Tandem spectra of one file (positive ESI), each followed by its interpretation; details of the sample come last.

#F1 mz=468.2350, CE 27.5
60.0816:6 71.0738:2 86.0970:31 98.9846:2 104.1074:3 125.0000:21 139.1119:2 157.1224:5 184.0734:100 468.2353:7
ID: Tentatively the lipid LPC 12:2;O2 (C20H38NO9P, [M+H]+). Estimated probability 0.76.
Peaks:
- 468.2353: precursor
- 184.0734: C5H15NO4P+
- 157.1224: C9H17O2+
- 125.0000: C2H6O4P+
- 86.0970: C5H12N+
- 60.0816: C3H10N+

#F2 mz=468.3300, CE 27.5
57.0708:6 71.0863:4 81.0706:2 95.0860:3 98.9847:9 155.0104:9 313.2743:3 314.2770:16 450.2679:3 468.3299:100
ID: Low-mass fragments fit 95.0860 C7H11+.

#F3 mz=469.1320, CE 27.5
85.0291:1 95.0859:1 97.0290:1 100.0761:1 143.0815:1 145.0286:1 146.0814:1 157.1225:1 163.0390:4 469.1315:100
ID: Ion formula probably C19H26NaO12+. Estimated probability 0.85.
Peaks:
- 469.1315: precursor
- 163.0390: C9H7O3+
- 157.1225: C9H17O2+
- 145.0286: C9H5O2+
- 97.0290: C5H5O2+
- 95.0859: C7H11+
- 85.0291: C4H5O2+
Structure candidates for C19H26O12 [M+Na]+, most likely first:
- O=C(C=Cc1ccc(O)c(O)c1)OCC1OC(OCC(O)C(O)CO)C(O)C(O)C1O (0.17)
- none of these (0.83)

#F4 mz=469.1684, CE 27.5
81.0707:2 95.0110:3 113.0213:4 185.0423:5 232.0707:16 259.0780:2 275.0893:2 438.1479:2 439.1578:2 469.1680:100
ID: [M+Na]+ of C20H30O11; a weak lead is COc1cc(C=CCO)cc(OC)c1OC(CO)COC1OC(CO)C(O)C(O)C1O or something close to it. Likely class: Organooxygen compounds. Estimated probability 0.62.
Peaks:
- 469.1680: precursor
- 439.1578: C19H28NaO10+ loss of CH2O
- 275.0893: C13H16NaO5+
- 232.0707: C11H13NaO4+•
- 185.0423: C6H10NaO5+
- 113.0213: C3H6NaO3+
- 95.0110: C3H4NaO2+
- 81.0707: C6H9+
Structure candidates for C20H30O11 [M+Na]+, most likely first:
- COc1cc(C=CCO)cc(OC)c1OC(CO)COC1OC(CO)C(O)C(O)C1O (0.62)
- none of these (0.38)

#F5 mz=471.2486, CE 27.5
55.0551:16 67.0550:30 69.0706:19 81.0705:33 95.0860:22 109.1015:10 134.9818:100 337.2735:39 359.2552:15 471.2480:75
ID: [M+Na]+ of C22H41O7P; a weak lead is CCCCCC=CCC=CCCCCCCCC(=O)OCC(O)COP(=O)(O)OC or something close to it. Estimated probability 0.57.
Peaks:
- 471.2480: precursor
- 337.2735: C21H37O3+
- 134.9818: CH5NaO4P+
- 109.1015: C8H13+
- 95.0860: C7H11+
- 81.0705: C6H9+
- 69.0706: C5H9+
- 67.0550: C5H7+
- 55.0551: C4H7+
Structure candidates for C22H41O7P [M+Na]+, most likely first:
- CCCCCC=CCC=CCCCCCCCC(=O)OCC(O)COP(=O)(O)OC (0.57)
- CCCCCC=CCC=CCCCCCCCC(=O)OC(CO)COP(=O)(O)OC (in silico) (0.04)
- none of these (0.39)

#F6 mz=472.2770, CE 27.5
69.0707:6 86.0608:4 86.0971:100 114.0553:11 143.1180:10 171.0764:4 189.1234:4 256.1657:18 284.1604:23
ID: Low-mass fragments fit 143.1180 C7H15N2O+, 114.0553 C5H8NO2+, 86.0971 C5H12N+. Commonly read as 86.0971 (leucine or isoleucine immonium), though other structures fit. Formula candidates: C21H38N5O7+ (score 0.13, explains 82%).

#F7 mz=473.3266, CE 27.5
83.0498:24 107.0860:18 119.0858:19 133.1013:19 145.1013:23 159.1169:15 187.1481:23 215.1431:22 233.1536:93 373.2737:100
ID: Ion formula probably C29H45O5+. Estimated probability 0.82.
Peaks:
- 373.2737: C24H37O3+
- 233.1536: C15H21O2+
- 215.1431: C15H19O+
- 187.1481: C14H19+
- 159.1169: C12H15+
- 145.1013: C11H13+
- 133.1013: C10H13+
- 119.0858: C9H11+
- 107.0860: C8H11+
- 83.0498: C5H7O+

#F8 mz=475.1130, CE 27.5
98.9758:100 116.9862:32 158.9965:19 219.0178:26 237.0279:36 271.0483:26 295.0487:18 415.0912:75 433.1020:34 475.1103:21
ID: Probably not a sample metabolite as such: calcium adduct ion, CaC18H27O12+. Estimated probability 0.82.

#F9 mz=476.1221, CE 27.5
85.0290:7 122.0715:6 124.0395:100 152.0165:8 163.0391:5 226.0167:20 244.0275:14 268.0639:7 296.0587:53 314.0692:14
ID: Losses from the precursor: C6H10O5 to 314.0692, C6H12O6 to 296.0587. Formula candidates: C19H26NO11S+ (score 0.60, explains 89%). Assuming C19H26NO11S+: fragments: 314.0692 C13H16NO6S+, 296.0587 C13H14NO5S+, 268.0639 C12H14NO4S+, 244.0275 C9H10NO5S+, 226.0167 C9H8NO4S+, 163.0391 C9H7O3+, 152.0165 C7H6NOS+, 85.0290 C4H5O2+.

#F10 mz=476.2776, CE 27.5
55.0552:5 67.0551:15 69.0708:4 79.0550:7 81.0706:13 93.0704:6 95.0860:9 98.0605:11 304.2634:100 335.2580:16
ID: [M+H]+ of C23H42NO7P; probably GP-NAE 18:3, CCC=CCC=CCC=CCCCCCCCC(=O)NCCOP(=O)(O)OCC(O)CO or a near isomer. Likely class: Glycerophospholipids. Estimated probability 0.71.
Peaks:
- 335.2580: C21H35O3+
- 304.2634: C20H34NO+
- 98.0605: C5H8NO+
- 95.0860: C7H11+
- 93.0704: C7H9+
- 81.0706: C6H9+
- 79.0550: C6H7+
- 69.0708: C5H9+
- 67.0551: C5H7+
- 55.0552: C4H7+
Structure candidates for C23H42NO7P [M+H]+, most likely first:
- GP-NAE 18:3, CCC=CCC=CCC=CCCCCCCCC(=O)NCCOP(=O)(O)OCC(O)CO (0.71)
- none of these (0.29)

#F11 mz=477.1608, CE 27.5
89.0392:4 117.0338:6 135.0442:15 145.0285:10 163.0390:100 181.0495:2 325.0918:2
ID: [M+H]+ of C20H28O13; a weak lead is O=C(C=Cc1ccc(O)c(O)c1)OCC1OC(OCC(O)C(O)C(O)CO)C(O)C(O)C1O or something close to it. Likely class: Fatty Acyls. Estimated probability 0.65.
Peaks:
- 163.0390: C9H7O3+
- 145.0285: C9H5O2+
- 135.0442: C8H7O2+
- 117.0338: C8H5O+
- 89.0392: C7H5+
Structure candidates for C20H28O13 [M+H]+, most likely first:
- O=C(C=Cc1ccc(O)c(O)c1)OCC1OC(OCC(O)C(O)C(O)CO)C(O)C(O)C1O (0.65)
- none of these (0.35)

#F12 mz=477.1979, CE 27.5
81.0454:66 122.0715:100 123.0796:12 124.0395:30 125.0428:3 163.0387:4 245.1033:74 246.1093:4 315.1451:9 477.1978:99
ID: Low-mass fragments fit 124.0395 C6H6NO2+, 122.0715 C6H8N3+, 81.0454 C4H5N2+. Formula candidates: C22H29N4O8+ (score 0.32, explains 83%).

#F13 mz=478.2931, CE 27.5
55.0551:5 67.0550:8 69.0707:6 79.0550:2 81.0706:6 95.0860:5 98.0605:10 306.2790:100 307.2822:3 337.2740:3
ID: [M+H]+ of C23H44NO7P; probably GP-NAE 18:2, CCCCCC=CCC=CCCCCCCCC(=O)NCCOP(=O)(O)OCC(O)CO or a near isomer. Likely class: Glycerophospholipids. Estimated probability 0.74.
Peaks:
- 306.2790: C20H36NO+
- 98.0605: C5H8NO+
- 95.0860: C7H11+
- 81.0706: C6H9+
- 69.0707: C5H9+
- 67.0550: C5H7+
- 55.0551: C4H7+
Structure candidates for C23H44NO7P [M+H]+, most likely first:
- GP-NAE 18:2, CCCCCC=CCC=CCCCCCCCC(=O)NCCOP(=O)(O)OCC(O)CO (0.74)
- none of these (0.26)

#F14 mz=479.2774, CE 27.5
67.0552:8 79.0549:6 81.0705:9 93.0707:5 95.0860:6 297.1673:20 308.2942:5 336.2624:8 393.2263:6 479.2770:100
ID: Low-mass fragments fit 95.0860 C7H11+, 81.0705 C6H9+, 79.0549 C6H7+.

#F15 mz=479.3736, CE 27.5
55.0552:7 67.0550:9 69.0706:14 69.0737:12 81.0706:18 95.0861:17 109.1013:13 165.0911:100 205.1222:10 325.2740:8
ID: [M+H]+ of C29H50O5; a weak lead is Cc1c(C)c2c(c(C)c1O)CCC(C)(CCCC(C)CCCC(C)(O)CCC(O)C(C)(C)O)O2 or something close to it. Likely class: Prenol lipids. Estimated probability 0.51.
Peaks:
- 325.2740: C20H37O3+
- 205.1222: C13H17O2+
- 165.0911: C10H13O2+
- 109.1013: C8H13+
- 95.0861: C7H11+
- 81.0706: C6H9+
- 69.0706: C5H9+
- 67.0550: C5H7+
- 55.0552: C4H7+
Structure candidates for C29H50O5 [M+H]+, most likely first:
- Cc1c(C)c2c(c(C)c1O)CCC(C)(CCCC(C)CCCC(C)(O)CCC(O)C(C)(C)O)O2 (0.12)
- CCC(O)C(O)CCC(C)(O)CCCC(C)CCCC1(C)CCc2c(C)c(O)c(C)c(C)c2O1 (0.06)
- Cc1c(C)c2c(c(C)c1O)CCC(C)(CCCC(CO)CCCC(CO)CCCC(C)CO)O2 (0.04)
- none of these (0.78)

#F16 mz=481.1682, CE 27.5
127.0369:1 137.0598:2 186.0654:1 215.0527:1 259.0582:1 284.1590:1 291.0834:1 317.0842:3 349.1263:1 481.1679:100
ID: Losses from the precursor: C5H8O4 to 349.1263.

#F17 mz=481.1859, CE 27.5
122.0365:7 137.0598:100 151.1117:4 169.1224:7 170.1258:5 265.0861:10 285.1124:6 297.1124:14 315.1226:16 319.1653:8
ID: Ion formula probably C27H29O8+. Estimated probability 0.86.
Peaks:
- 315.1226: C18H19O5+
- 297.1124: C18H17O4+
- 285.1124: C17H17O4+
- 265.0861: C17H13O3+
- 169.1224: C10H17O2+
- 151.1117: C10H15O+
- 137.0598: C8H9O2+

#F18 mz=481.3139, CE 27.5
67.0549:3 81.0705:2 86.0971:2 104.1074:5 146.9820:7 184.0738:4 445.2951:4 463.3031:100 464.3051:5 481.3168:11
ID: Ion formula probably C25H46NaO7+. Likely class: Prenol lipids. Estimated probability 0.66.
Peaks:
- 481.3168: precursor
- 463.3031: C25H44NaO6+ loss of H2O

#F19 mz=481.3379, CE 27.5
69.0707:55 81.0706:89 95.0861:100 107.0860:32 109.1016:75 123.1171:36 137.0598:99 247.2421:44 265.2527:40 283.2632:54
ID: Likely formula C24H48O9 ([M+H]+, ion C24H49O9+). Likely class: Fatty Acyls. Estimated probability 0.77.
Peaks:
- 283.2632: C18H35O2+
- 247.2421: C18H31+
- 137.0598: C8H9O2+
- 123.1171: C9H15+
- 109.1016: C8H13+
- 107.0860: C8H11+
- 95.0861: C7H11+
- 81.0706: C6H9+
- 69.0707: C5H9+

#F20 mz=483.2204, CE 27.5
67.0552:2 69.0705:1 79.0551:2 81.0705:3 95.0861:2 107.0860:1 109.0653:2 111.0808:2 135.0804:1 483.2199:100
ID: Low-mass fragments fit 135.0804 C9H11O+, 111.0808 C7H11O+, 109.0653 C7H9O+, 107.0860 C8H11+, 95.0861 C7H11+.

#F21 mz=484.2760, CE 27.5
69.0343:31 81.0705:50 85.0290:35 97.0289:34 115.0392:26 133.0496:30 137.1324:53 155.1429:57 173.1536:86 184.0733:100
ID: Low-mass fragments fit 173.1536 C10H21O2+, 155.1429 C10H19O+, 137.1324 C10H17+, 133.0496 C5H9O4+, 115.0392 C5H7O3+, 97.0289 C5H5O2+, 85.0290 C4H5O2+.

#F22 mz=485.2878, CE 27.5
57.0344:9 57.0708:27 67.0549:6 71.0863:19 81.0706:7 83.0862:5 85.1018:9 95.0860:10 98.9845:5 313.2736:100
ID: Tentatively the lipid LPG 16:0 (C22H45O9P, [M+H]+). Estimated probability 0.67.
Peaks:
- 313.2736: C19H37O3+
- 98.9845: H4O4P+
- 95.0860: C7H11+
- 85.1018: C6H13+
- 83.0862: C6H11+
- 81.0706: C6H9+
- 71.0863: C5H11+
- 67.0549: C5H7+
- 57.0708: C4H9+
- 57.0344: C3H5O+

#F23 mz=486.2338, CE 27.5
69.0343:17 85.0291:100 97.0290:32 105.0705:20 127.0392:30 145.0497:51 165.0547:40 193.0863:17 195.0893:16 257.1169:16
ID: Ion formula probably C23H36NO10+. Estimated probability 0.84.
Peaks:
- 257.1169: C16H17O3+
- 195.0893: C10H13NO3+•
- 193.0863: C11H13O3+
- 165.0547: C9H9O3+
- 145.0497: C6H9O4+
- 127.0392: C6H7O3+
- 105.0705: C8H9+
- 97.0290: C5H5O2+
- 85.0291: C4H5O2+
- 69.0343: C4H5O+

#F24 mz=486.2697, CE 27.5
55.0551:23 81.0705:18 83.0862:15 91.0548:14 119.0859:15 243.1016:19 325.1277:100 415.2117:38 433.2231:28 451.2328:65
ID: Likely formula C24H36O9 ([M+NH4]+, ion C24H40NO9+). Estimated probability 0.98.
Peaks:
- 451.2328: C24H35O8+ loss of H2O + NH3
- 433.2231: C24H33O7+ loss of 2 H2O + NH3
- 415.2117: C24H31O6+ loss of H9NO3
- 243.1016: C15H15O3+
- 119.0859: C9H11+
- 91.0548: C7H7+
- 83.0862: C6H11+
- 81.0705: C6H9+
- 55.0551: C4H7+

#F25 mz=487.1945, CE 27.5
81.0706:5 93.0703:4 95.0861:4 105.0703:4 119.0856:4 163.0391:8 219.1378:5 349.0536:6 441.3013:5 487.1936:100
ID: Low-mass fragments fit 119.0856 C9H11+, 105.0703 C8H9+, 95.0861 C7H11+, 93.0703 C7H9+.

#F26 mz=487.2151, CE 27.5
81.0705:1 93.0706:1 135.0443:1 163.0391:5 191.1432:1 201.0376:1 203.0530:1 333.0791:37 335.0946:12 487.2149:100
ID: [M+Na]+ of C21H36O11; a weak lead is C=CC(C)(CCC=C(C)CO)OC1OC(COC2OCC(O)C(O)C2O)C(O)C(O)C1O or something close to it. Likely class: Fatty Acyls. Estimated probability 0.51.
Peaks:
- 487.2149: precursor
- 335.0946: C11H20NaO10+
- 333.0791: C11H18NaO10+
- 201.0376: C6H10NaO6+
- 163.0391: C9H7O3+
Structure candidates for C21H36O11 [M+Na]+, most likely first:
- C=CC(C)(CCC=C(C)CO)OC1OC(COC2OCC(O)C(O)C2O)C(O)C(O)C1O (0.17)
- none of these (0.83)

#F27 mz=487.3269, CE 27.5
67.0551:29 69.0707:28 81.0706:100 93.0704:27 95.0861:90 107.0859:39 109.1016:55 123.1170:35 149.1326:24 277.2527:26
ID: Ion formula probably C26H47O8+. Estimated probability 0.63.
Peaks:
- 277.2527: C19H33O+
- 149.1326: C11H17+
- 123.1170: C9H15+
- 109.1016: C8H13+
- 107.0859: C8H11+
- 95.0861: C7H11+
- 93.0704: C7H9+
- 81.0706: C6H9+
- 69.0707: C5H9+
- 67.0551: C5H7+

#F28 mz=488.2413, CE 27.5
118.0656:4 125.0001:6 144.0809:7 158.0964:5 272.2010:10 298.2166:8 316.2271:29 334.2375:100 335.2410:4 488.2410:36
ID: Formula candidates: C23H39NO8P+ (score 0.88, explains 94%); C28H35NNaO5+ (score 0.09, explains 94%). Top candidate: [M+H]+ of C23H38NO8P. Assuming C23H39NO8P+: assigned ions: 334.2375 C20H32NO3+, 316.2271 C20H30NO2+, 298.2166 C20H28NO+, 272.2010 C18H26NO+, 158.0964 C11H12N+, 144.0809 C10H10N+, 125.0001 C2H6O4P+.

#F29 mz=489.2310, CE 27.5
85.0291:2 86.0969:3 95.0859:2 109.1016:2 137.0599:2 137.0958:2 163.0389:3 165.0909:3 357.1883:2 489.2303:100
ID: Losses from the precursor: C5H8O4 to 357.1883. Low-mass fragments fit 137.0599 C8H9O2+, 109.1016 C8H13+, 95.0859 C7H11+, 86.0969 C5H12N+, 85.0291 C4H5O2+. Commonly read as 86.0969 (leucine or isoleucine immonium), though other structures fit.

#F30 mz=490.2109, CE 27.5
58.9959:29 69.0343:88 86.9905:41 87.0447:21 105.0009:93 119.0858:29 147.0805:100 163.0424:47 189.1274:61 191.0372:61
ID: Low-mass fragments fit 119.0858 C9H11+, 87.0447 C4H7O2+.
